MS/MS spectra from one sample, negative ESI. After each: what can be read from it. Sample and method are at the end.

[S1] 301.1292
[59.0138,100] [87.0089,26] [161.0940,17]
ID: Tentative composition C14H21O7-. Estimated probability 0.54. The spectrum may be mixed. Elutes at 1.9 min. Energy setting: 30.
Peak formulas, by exact mass: 87.0089 C3H3O3-; 59.0138 C2H3O2-

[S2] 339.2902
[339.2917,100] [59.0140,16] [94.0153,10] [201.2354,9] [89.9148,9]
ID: Tentative composition C21H39O3-. The spectrum may be mixed. Elutes at 1.9 min. Energy setting: 30.

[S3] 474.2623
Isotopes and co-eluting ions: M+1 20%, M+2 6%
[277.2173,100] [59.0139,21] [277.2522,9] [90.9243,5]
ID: Tentatively the lipid LPE 18:3 (C23H42NO7P, [M-H]-). Estimated probability 0.65. Elutes at 1.9 min. Energy setting: 30.
Peak formulas, by exact mass: 277.2173 C18H29O2-; 59.0139 C2H3O2-

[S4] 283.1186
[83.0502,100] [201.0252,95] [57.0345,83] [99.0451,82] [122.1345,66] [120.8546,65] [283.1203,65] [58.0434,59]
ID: Tentative composition C14H19O6-. A better scan would help confirm this. Estimated probability 0.89. The spectrum may be mixed. Elutes at 1.9 min. Energy setting: 30.
Peak formulas, by exact mass: 283.1203 C14H19O6- precursor; 99.0451 C5H7O2-; 83.0502 C5H7O-; 57.0345 C3H5O-

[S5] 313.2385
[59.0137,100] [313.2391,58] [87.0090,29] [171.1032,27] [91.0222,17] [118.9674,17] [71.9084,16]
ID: Tentative composition C18H33O4-. Estimated probability 0.57. The spectrum may be mixed. Elutes at 1.9 min. Energy setting: 30.
Peak formulas, by exact mass: 313.2391 C18H33O4- precursor; 171.1032 C9H15O3-; 87.0090 C3H3O3-; 59.0137 C2H3O2-

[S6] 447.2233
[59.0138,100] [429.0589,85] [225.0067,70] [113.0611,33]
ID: Tentative composition C21H35O10-. Much of the strong signal is not assigned to this ion. The spectrum may be mixed. Elutes at 1.9 min. Energy setting: 30.

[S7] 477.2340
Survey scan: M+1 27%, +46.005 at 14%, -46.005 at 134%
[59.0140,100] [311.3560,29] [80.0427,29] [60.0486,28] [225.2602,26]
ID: Tentative composition C22H37O11-. A better scan would help confirm this. Elutes at 1.9 min. Energy setting: 30.

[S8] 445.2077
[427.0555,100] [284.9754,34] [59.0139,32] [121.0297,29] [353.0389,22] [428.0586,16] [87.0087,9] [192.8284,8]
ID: Likely metal adduct ion. Estimated probability 0.51. The spectrum may be mixed. Elutes at 1.9 min. Energy setting: 30.

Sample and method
Source: Caenorhabditis elegans
MS platform: Thermo Orbitrap ID-X Tribrid
Study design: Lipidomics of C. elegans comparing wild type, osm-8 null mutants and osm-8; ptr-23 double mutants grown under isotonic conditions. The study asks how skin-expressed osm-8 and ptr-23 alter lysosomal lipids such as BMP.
Method: negative mode lipidomics, C18
Medium: NGM plates with OP50, 51 mM NaCl
Material: whole worms (day 1 adults)
Time: day 1 adult
Genotype: osm-8(dr170) ptr-23(dr180) double mutant
Title: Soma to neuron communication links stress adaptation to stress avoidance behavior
